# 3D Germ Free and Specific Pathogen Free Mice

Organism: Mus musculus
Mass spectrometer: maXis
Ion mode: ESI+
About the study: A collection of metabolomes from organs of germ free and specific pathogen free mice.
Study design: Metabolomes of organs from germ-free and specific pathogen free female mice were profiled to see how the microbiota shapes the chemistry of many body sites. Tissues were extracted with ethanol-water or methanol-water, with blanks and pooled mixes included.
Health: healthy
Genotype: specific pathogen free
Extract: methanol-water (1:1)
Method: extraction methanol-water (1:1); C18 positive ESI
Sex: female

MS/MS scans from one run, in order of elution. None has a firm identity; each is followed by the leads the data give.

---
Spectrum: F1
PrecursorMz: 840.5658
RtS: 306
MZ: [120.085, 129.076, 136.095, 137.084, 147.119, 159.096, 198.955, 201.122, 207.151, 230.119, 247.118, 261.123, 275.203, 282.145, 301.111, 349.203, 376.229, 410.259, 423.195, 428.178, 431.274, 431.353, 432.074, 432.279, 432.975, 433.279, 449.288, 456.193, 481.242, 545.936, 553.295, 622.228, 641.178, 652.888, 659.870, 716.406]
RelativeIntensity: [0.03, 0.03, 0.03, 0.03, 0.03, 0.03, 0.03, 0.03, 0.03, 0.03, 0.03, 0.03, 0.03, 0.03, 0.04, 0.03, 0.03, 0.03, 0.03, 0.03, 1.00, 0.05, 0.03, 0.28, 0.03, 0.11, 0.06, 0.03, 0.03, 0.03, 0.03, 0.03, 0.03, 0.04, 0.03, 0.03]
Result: Best ion formula, uncertain: C48H80NaO10+. The selected precursor is its M+1 isotope peak. Confidence 0.83.

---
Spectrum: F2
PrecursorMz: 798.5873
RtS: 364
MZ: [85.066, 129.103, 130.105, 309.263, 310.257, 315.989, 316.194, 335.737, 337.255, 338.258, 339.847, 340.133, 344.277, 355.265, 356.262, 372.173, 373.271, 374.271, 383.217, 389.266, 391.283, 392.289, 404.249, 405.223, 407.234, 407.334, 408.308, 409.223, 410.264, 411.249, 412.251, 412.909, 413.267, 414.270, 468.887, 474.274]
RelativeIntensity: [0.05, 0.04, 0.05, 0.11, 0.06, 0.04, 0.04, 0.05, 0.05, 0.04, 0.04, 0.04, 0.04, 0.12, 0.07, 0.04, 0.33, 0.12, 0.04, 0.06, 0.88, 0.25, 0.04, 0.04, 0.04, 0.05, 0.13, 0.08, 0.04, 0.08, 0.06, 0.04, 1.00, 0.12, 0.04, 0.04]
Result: Best ion formula, uncertain: C48H80NO8+. This ion alone may not settle the call. Confidence 0.82.
Peak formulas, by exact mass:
  m/z 85.066 C5H9O+
  m/z 340.133 C23H18NO2+
  m/z 355.265 C24H35O2+
  m/z 374.271 C23H36NO3+
  m/z 391.283 C24H39O4+
  m/z 409.223 C22H33O7+
  m/z 413.267 C26H37O4+

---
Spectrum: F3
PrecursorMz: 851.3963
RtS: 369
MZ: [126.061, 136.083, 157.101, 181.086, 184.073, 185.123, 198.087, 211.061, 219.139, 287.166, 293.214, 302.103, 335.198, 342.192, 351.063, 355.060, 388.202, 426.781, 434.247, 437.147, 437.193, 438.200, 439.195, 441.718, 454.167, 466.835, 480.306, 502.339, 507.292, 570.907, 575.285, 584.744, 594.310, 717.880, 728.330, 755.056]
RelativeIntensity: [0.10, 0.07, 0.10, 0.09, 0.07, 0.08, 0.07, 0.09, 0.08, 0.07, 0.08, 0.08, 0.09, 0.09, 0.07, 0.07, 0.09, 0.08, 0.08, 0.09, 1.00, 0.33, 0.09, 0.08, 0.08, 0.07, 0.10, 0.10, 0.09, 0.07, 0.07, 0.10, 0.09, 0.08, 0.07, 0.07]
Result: Best ion formula, uncertain: C48H60NaO12+. This scan alone may not settle the call. Confidence 0.77.
Peak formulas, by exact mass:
  m/z 157.101 C12H13+
  m/z 181.086 C10H13O3+
  m/z 211.061 C10H11O5+
  m/z 219.139 C14H19O2+
  m/z 287.166 C18H23O3+
  m/z 335.198 C21H28NaO2+
  m/z 437.147 C21H25O10+

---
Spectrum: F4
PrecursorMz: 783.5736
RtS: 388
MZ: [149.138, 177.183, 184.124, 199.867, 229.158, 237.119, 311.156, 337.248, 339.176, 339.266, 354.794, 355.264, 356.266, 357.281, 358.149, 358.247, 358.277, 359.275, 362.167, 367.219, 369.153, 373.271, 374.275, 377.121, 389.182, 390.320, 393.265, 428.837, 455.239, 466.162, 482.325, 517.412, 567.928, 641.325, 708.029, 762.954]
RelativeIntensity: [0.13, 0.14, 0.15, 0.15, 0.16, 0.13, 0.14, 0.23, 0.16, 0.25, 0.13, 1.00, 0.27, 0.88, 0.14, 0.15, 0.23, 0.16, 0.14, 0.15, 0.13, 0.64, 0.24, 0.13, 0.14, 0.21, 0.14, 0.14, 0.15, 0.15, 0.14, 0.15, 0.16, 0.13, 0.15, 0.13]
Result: Best ion formula, uncertain: C48H79O8+. This scan alone may not settle the call.

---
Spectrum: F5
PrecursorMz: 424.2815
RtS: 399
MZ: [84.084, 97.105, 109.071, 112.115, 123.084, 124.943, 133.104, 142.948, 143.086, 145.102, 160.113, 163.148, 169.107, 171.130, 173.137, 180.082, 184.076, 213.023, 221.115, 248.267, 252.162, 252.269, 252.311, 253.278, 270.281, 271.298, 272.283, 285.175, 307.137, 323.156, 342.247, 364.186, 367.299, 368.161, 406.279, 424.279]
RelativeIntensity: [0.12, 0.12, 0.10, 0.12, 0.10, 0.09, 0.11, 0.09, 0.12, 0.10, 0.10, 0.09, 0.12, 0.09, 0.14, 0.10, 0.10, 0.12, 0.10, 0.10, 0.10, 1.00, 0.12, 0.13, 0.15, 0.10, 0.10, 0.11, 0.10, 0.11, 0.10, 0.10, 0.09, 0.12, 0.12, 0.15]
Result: Best ion formula, uncertain: C20H43NO6P+. This scan alone may not settle the call.

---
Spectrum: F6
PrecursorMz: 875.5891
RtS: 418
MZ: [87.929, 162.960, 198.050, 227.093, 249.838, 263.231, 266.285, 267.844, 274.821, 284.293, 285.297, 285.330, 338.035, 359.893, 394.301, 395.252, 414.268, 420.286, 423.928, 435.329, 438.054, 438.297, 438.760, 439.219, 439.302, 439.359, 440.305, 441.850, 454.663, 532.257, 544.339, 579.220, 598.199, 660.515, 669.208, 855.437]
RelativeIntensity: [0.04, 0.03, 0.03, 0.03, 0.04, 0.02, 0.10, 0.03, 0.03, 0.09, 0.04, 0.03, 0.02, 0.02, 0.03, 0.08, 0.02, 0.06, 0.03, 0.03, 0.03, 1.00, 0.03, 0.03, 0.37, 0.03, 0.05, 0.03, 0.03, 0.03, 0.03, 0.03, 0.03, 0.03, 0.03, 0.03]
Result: A weak lead: LPE O-16:1, C21H44NO6P, [2M+H]+. This ion alone may not settle the call. Confidence 0.59.
Peak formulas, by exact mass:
  m/z 266.285 C18H36N+
  m/z 284.293 C18H38NO+
  m/z 420.286 C21H43NO5P+
  m/z 438.297 C21H45NO6P+

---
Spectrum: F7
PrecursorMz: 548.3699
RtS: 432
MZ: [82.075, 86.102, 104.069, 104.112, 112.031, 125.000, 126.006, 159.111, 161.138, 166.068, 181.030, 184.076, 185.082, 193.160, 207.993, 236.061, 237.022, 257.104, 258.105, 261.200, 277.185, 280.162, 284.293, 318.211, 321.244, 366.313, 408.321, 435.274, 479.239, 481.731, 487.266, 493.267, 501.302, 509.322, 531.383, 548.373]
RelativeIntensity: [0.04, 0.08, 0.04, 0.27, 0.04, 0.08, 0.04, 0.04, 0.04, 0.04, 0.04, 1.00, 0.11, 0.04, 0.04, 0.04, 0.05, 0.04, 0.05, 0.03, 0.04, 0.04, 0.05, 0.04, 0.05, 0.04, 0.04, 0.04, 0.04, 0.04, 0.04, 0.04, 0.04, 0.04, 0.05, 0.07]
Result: A weak lead: LPC 20:2, C28H54NO7P, [M+H]+. Confidence 0.58.
Peak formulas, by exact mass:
  m/z 125.000 C2H6O4P+
  m/z 184.076 C12H10NO+
  m/z 321.244 C20H33O3+
  m/z 548.373 precursor

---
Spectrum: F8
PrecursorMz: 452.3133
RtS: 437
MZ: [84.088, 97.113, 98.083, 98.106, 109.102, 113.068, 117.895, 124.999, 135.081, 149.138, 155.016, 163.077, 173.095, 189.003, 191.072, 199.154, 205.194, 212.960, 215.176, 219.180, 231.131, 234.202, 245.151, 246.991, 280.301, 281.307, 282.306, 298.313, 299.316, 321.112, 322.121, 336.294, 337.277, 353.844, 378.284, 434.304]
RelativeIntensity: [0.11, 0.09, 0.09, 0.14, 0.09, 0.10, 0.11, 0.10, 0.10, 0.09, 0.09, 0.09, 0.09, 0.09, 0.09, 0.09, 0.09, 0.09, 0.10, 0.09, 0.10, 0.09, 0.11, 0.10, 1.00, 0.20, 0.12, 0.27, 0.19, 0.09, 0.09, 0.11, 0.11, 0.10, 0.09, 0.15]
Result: Best ion formula, uncertain: C22H47NO6P+. This scan alone may not settle the call. Confidence 0.81.
Peak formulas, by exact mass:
  m/z 109.102 C8H13+
  m/z 135.081 C9H11O+
  m/z 173.095 C12H13O+
  m/z 205.194 C15H25+
  m/z 280.301 C19H38N+
  m/z 434.304 C22H45NO5P+ (loss of H2O)

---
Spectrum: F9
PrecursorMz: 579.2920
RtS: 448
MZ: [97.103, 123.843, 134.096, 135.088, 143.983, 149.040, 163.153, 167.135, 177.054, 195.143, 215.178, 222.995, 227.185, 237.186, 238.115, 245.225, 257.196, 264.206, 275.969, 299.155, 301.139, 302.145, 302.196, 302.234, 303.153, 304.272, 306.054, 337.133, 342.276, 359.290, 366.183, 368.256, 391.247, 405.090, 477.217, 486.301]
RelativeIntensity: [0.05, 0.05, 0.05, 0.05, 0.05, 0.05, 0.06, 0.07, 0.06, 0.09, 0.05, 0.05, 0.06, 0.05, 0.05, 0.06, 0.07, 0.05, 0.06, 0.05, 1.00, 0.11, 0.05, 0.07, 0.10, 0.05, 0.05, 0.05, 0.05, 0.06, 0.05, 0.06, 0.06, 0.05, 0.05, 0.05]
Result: Best ion formula, uncertain: C32H44NaO8+. This scan alone may not settle the call. Confidence 0.82.
Peak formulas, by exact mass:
  m/z 177.054 C10H9O3+
  m/z 237.186 C15H25O2+
  m/z 301.139 C16H22NaO4+

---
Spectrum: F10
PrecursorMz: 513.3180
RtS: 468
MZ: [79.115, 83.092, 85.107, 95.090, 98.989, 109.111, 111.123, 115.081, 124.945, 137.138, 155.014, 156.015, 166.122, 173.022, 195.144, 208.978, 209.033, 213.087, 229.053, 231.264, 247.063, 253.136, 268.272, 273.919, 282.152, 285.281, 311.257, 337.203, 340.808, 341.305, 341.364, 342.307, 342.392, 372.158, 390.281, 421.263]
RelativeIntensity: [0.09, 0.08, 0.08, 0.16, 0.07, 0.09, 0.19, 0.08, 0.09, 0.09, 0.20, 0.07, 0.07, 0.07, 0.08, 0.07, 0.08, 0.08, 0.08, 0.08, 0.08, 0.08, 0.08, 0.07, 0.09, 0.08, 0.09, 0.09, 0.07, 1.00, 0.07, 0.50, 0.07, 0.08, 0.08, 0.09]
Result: A weak lead: LPG 18:0, C24H49O9P, [M+H]+.

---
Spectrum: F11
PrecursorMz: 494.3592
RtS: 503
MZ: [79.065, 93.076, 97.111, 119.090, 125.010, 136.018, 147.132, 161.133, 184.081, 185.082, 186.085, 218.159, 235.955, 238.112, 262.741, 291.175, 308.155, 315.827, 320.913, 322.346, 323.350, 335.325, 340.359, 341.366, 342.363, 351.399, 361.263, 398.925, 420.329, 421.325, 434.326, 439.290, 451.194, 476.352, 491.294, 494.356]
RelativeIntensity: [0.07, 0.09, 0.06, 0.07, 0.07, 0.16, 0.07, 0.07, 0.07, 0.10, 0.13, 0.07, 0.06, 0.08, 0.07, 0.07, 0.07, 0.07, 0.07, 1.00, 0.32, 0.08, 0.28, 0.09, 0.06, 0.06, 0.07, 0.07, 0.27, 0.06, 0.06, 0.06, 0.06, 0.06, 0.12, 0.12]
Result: A weak lead: LPE O-20:1, C25H52NO6P, [M+H]+. Confidence 0.51.
Peak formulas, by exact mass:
  m/z 161.133 C12H17+
  m/z 322.346 C22H44N+
  m/z 340.359 C22H46NO+
  m/z 476.352 C25H51NO5P+ (loss of H2O)
  m/z 494.356 precursor

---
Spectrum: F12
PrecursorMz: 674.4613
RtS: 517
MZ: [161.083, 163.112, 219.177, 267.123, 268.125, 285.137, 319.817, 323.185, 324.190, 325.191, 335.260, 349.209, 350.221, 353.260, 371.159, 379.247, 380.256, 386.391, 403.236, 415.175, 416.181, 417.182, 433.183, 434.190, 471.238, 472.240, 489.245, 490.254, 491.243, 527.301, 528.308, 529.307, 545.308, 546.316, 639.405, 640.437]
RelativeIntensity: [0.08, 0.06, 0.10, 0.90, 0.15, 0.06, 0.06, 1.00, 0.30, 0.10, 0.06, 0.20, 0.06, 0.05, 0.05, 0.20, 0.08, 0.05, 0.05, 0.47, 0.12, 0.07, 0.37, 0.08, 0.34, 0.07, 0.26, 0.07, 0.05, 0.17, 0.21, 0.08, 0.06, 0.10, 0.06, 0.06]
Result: Best ion formula, uncertain: C39H64NO8+. Confidence 0.78.
Peak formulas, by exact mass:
  m/z 163.112 C11H15O+
  m/z 267.123 C14H19O5+
  m/z 323.185 C18H27O5+
  m/z 335.260 C21H35O3+
  m/z 379.247 C22H35O5+
  m/z 433.183 C23H29O8+
  m/z 489.245 C27H37O8+
  m/z 528.308 C31H44O7+•
  m/z 545.308 C31H45O8+
  m/z 546.316 C31H46O8+•

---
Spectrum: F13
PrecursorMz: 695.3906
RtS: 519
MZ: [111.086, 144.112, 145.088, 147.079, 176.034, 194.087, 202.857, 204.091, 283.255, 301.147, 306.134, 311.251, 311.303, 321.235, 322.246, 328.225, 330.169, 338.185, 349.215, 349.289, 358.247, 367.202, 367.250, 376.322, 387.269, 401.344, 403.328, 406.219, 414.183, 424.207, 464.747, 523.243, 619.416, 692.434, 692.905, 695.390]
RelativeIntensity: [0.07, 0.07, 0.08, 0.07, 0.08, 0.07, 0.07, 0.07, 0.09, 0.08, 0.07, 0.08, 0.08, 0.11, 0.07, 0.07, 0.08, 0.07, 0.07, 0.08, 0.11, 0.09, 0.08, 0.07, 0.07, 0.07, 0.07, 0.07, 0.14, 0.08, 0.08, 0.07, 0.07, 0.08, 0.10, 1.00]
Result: Best ion formula, uncertain: C39H60KO8+. This ion alone may not settle the call.

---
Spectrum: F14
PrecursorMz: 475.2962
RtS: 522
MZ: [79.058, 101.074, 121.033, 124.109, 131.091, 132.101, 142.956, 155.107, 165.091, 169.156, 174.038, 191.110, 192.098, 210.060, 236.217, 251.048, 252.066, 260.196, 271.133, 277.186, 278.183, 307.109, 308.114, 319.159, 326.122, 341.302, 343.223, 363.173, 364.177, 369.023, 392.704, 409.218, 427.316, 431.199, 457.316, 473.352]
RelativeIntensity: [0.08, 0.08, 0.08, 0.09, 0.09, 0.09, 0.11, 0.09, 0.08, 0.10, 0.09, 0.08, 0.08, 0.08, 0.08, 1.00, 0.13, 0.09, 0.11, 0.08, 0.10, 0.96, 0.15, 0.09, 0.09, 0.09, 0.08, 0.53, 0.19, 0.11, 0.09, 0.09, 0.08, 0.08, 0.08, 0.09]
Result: Best ion formula, uncertain: C28H44O4P+. Class: Organic phosphoric acids and derivatives. Confidence 0.85.
Structure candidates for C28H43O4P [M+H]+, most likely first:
  CC(C)(C)CC(C)(C)c1ccc(OP(=O)(O)Oc2ccc(C(C)(C)CC(C)(C)C)cc2)cc1: 0.25
  bis(4-tert-butylphenyl) 2-ethylhexyl phosphate, CCCCC(CC)COP(=O)(Oc1ccc(C(C)(C)C)cc1)Oc1ccc(C(C)(C)C)cc1: 0.18
  bis(2,4-ditert-butylphenyl) hydrogen phosphate, CC(C)(C)c1ccc(OP(=O)(O)Oc2ccc(C(C)(C)C)cc2C(C)(C)C)c(C(C)(C)C)c1: 0.08
  bis(4-octylphenyl) hydrogen phosphate, CCCCCCCCc1ccc(OP(=O)(O)Oc2ccc(CCCCCCCC)cc2)cc1: 0.04
  not listed: 0.45
Peak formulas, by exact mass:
  m/z 307.109 C16H20O4P+
  m/z 363.173 C20H28O4P+

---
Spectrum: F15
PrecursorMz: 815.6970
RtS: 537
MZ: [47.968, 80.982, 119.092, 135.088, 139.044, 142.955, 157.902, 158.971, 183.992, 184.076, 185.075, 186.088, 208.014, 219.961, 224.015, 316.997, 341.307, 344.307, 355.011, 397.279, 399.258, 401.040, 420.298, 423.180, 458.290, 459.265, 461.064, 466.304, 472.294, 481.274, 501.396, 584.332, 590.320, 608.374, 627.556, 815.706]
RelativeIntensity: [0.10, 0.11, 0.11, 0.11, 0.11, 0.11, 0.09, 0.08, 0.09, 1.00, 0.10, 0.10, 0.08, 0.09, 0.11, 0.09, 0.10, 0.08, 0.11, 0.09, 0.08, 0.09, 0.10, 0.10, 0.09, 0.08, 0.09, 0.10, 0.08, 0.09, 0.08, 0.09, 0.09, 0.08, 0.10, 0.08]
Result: Probably SM 42:1;O2, C47H95N2O6P, as [M+H]+. Confidence 0.74.
Peak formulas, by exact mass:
  m/z 184.076 C12H10NO+
  m/z 815.706 precursor
